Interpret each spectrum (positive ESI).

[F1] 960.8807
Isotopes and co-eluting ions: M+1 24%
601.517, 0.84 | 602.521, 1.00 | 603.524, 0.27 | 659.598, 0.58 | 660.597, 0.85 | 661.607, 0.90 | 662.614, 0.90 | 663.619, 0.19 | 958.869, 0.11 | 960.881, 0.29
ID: Composition C61H116NO6+; not identified further. Likely class: Glycerolipids. The selected precursor is its M+2 isotope peak. Elutes at 10.3 min. Collision energy 20.

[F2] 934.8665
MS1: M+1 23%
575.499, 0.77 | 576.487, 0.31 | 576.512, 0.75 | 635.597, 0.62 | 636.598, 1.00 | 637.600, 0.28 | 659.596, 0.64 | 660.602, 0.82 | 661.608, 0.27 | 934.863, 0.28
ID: Composition C59H114NO6+; not identified further. Likely class: Glycerolipids. The selected precursor is its M+2 isotope peak. Elutes at 10.3 min. Collision energy 20.

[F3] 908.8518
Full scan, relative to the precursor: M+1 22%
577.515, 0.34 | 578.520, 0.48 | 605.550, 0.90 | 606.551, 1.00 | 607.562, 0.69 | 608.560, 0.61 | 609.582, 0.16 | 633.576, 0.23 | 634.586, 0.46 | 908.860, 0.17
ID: Composition C57H112NO6+; not identified further. Likely class: Glycerolipids. The selected precursor is its M+2 isotope peak. Elutes at 10.2 min. Collision energy 20.

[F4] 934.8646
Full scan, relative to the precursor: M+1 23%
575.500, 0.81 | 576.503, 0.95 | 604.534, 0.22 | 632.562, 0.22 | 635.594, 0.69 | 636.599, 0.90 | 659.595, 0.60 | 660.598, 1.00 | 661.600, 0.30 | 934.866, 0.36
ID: Composition C59H114NO6+; not identified further. Likely class: Glycerolipids. The selected precursor is its M+2 isotope peak. Elutes at 10.3 min. Collision energy 20.

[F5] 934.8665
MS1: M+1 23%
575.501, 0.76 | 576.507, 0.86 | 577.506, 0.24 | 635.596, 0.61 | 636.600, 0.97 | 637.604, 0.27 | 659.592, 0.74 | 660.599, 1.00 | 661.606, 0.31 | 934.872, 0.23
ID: Composition C59H114NO6+; not identified further. The selected precursor is its M+2 isotope peak. Elutes at 10.3 min. Collision energy 20.

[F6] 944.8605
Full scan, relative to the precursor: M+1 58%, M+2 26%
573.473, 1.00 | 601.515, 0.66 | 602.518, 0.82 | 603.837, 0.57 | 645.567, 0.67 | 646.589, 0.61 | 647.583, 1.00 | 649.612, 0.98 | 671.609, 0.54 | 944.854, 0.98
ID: Not annotated. Elutes at 10.2 min. Collision energy 20.

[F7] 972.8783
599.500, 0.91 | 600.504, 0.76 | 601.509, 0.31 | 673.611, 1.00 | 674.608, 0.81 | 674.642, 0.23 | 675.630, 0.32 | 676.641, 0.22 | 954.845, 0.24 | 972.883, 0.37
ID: Ion formula probably C62H116NO6+. Likely class: Glycerolipids. The selected precursor is its M+2 isotope peak. Elutes at 10.3 min. Collision energy 20.

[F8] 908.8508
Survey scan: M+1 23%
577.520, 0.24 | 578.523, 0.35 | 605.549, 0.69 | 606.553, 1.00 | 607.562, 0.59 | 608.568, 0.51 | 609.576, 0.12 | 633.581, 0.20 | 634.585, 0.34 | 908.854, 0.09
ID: Composition C57H112NO6+; not identified further. The selected precursor is its M+2 isotope peak. Elutes at 10.2 min. Collision energy 20.

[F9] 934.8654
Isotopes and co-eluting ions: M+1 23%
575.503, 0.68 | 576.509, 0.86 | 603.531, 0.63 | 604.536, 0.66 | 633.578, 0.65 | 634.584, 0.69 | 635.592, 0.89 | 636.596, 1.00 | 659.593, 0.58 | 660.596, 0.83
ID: Composition C59H114NO6+; not identified further. Likely class: Glycerolipids. The selected precursor is its M+2 isotope peak. Elutes at 10.3 min. Collision energy 20.

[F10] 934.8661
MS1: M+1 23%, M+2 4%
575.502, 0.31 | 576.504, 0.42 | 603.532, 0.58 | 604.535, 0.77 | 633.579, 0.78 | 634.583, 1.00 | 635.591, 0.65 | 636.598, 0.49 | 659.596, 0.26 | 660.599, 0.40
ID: Composition C59H114NO6+; not identified further. Likely class: Glycerolipids. The selected precursor is its M+2 isotope peak. Elutes at 10.2 min. Collision energy 20.

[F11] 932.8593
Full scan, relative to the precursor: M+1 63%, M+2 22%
575.501, 0.90 "C37H67O4+" | 576.502, 0.44 | 603.532, 0.79 "C39H71O4+" | 633.578, 0.80 "C41H77O4+" | 634.582, 0.41 "C40H76NO4+" | 635.592, 1.00 | 636.596, 0.44 | 659.593, 0.85 | 660.598, 0.40 | 932.860, 0.57 "C59H114NO6+ (precursor)"
ID: Composition C59H114NO6+; not identified further. Likely class: Glycerolipids. Elutes at 10.3 min. Collision energy 20.

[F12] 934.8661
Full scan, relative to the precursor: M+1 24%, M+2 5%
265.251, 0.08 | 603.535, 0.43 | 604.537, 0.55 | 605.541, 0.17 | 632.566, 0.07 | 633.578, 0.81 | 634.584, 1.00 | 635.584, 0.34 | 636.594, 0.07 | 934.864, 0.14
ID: Composition C59H114NO6+; not identified further. The selected precursor is its M+2 isotope peak. Elutes at 10.2 min. Collision energy 20.

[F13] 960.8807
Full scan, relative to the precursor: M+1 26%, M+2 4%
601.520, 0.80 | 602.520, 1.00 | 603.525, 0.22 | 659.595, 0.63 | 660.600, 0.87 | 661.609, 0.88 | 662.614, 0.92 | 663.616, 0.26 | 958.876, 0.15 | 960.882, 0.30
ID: Composition C61H116NO6+; not identified further. Likely class: Glycerolipids. The selected precursor is its M+2 isotope peak. Elutes at 10.3 min. Collision energy 20.

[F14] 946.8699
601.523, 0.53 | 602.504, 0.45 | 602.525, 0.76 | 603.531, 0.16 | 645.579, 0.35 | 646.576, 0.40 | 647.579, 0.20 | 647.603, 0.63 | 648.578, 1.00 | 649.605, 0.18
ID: Composition C60H114NO6+; not identified further. Likely class: Glycerolipids. The selected precursor is its M+2 isotope peak. Elutes at 10.1 min. Collision energy 20.

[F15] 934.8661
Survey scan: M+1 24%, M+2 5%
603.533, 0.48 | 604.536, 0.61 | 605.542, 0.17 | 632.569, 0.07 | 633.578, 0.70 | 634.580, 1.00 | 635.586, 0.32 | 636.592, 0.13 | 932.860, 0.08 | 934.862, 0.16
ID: Composition C59H114NO6+; not identified further. Likely class: Glycerolipids. The selected precursor is its M+2 isotope peak. Elutes at 10.2 min. Collision energy 20.

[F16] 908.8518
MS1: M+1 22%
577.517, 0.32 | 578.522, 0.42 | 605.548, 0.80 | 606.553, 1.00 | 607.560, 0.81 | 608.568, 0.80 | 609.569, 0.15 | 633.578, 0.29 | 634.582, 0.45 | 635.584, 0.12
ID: Composition C57H112NO6+; not identified further. The selected precursor is its M+2 isotope peak. Elutes at 10.2 min. Collision energy 20.

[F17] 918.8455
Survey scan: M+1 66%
575.503, 0.71 "C37H67O4+" | 576.500, 0.28 "C36H66NO4+" | 589.507, 0.10 | 621.560, 0.22 | 621.590, 0.55 | 622.576, 0.20 "C39H76NO4+" | 622.604, 0.17 | 645.578, 1.00 "C42H77O4+" | 646.580, 0.47 | 918.847, 0.40 "C58H112NO6+ (precursor)"
ID: Composition C58H112NO6+; not identified further. Likely class: Glycerolipids. This scan alone may not settle the call. Elutes at 10.1 min. Collision energy 20.

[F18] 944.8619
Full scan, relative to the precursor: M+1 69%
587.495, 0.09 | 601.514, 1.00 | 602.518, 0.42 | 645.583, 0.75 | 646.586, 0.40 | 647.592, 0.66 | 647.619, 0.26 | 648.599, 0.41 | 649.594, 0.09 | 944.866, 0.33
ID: Composition C60H114NO6+; not identified further. Elutes at 10.1 min. Collision energy 20.

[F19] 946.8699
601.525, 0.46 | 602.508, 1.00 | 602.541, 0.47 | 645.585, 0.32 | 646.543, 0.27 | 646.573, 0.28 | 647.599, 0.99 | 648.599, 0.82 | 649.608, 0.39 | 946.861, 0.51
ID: Composition C60H114NO6+; not identified further. Likely class: Glycerolipids. The selected precursor is its M+2 isotope peak. Elutes at 10.1 min. Collision energy 20.

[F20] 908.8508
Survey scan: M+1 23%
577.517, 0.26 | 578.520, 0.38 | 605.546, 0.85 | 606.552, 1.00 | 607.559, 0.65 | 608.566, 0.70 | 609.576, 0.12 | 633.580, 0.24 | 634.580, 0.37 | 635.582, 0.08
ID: Composition C57H112NO6+; not identified further. The selected precursor is its M+2 isotope peak. Elutes at 10.2 min. Collision energy 20.

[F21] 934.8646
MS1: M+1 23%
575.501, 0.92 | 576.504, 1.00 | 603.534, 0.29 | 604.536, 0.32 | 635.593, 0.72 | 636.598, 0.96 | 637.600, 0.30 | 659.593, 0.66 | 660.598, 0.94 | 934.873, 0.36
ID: Composition C59H114NO6+; not identified further. The selected precursor is its M+2 isotope peak. Elutes at 10.3 min. Collision energy 20.

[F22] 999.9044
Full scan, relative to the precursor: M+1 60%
105.014, 0.48 | 123.114, 0.48 | 203.173, 0.48 | 265.246, 0.42 | 348.293, 1.00 | 598.505, 0.52 "C35H68NO6+" | 682.603, 0.70 "C41H80NO6+" | 700.644, 0.75 "C42H86NO6+" | 701.634, 0.47 | 703.647, 0.70
ID: Composition C63H119N2O6+; not identified further. This ion alone may not settle the call. Elutes at 10.3 min. Collision energy 20.

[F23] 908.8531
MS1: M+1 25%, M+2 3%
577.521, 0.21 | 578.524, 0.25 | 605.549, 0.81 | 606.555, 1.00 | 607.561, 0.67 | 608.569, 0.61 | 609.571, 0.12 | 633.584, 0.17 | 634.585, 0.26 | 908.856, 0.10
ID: Ion formula probably C57H112NO6+. Elutes at 10.1 min. Collision energy 20.

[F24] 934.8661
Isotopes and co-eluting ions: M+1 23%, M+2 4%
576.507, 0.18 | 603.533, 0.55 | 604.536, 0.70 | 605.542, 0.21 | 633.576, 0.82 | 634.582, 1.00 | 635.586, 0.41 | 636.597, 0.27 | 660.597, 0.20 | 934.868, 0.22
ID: Composition C59H114NO6+; not identified further. Likely class: Glycerolipids. The selected precursor is its M+2 isotope peak. Elutes at 10.2 min. Collision energy 20.

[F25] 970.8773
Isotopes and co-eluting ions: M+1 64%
599.499, 1.00 | 600.504, 0.51 "C38H66NO4+" | 671.588, 0.33 | 673.596, 0.62 | 673.622, 0.55 | 674.597, 0.21 | 674.628, 0.22 | 675.597, 0.16 "C43H79O5+" | 675.631, 0.48 "C44H83O4+" | 970.865, 0.65
ID: Composition C62H116NO6+; not identified further. Likely class: Glycerolipids. This scan alone may not settle the call. Elutes at 10.3 min. Collision energy 20.

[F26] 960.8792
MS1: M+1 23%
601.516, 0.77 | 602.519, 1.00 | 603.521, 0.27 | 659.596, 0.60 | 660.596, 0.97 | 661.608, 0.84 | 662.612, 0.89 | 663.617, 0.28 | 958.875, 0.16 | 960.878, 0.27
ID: Composition C61H116NO6+; not identified further. Likely class: Glycerolipids. The selected precursor is its M+2 isotope peak. Elutes at 10.4 min. Collision energy 20.

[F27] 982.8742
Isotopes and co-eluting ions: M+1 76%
597.482, 1.00 | 598.487, 0.42 | 685.583, 0.16 "C44H77O5+" | 685.613, 0.71 "C45H81O4+" | 686.616, 0.45 | 687.626, 0.91 "C45H83O4+" | 688.622, 0.32 "C44H82NO4+" | 965.850, 0.28 "C63H113O6+ loss of NH3" | 966.841, 0.21 | 982.879, 0.67 "C63H116NO6+ (precursor)"
ID: Composition C63H116NO6+; not identified further. Likely class: Glycerolipids. Elutes at 10.1 min. Collision energy 20.

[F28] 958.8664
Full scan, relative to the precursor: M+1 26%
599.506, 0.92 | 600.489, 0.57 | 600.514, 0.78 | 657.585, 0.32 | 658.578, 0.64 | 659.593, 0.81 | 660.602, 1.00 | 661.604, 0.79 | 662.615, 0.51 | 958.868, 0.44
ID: Composition C61H114NO6+; not identified further. Likely class: Glycerolipids. The selected precursor is its M+2 isotope peak. Elutes at 10.1 min. Collision energy 20.

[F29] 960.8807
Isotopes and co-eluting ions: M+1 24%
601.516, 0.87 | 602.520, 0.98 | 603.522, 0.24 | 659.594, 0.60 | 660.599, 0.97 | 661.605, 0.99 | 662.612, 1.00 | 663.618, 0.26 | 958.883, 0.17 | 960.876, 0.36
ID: Ion formula probably C61H116NO6+. Likely class: Glycerolipids. The selected precursor is its M+2 isotope peak. Elutes at 10.3 min. Collision energy 20.

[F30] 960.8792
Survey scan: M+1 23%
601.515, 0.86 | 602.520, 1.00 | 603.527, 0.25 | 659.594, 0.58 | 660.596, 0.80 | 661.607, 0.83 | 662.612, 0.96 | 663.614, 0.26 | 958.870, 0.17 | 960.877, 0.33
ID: Composition C61H116NO6+; not identified further. Likely class: Glycerolipids. The selected precursor is its M+2 isotope peak. Elutes at 10.4 min. Collision energy 20.

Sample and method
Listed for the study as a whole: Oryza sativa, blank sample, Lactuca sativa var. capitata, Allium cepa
Acquired on: Waters Xevo G2 Q-Tof
Sample: cultivar: Misuzu; bio material: MAFF:JP28856; biomaterial provider: NARO Genebank; tissue: seed; organism: Glycine max
Title: Food lipidomics for 155 agricultural plant products
Accession: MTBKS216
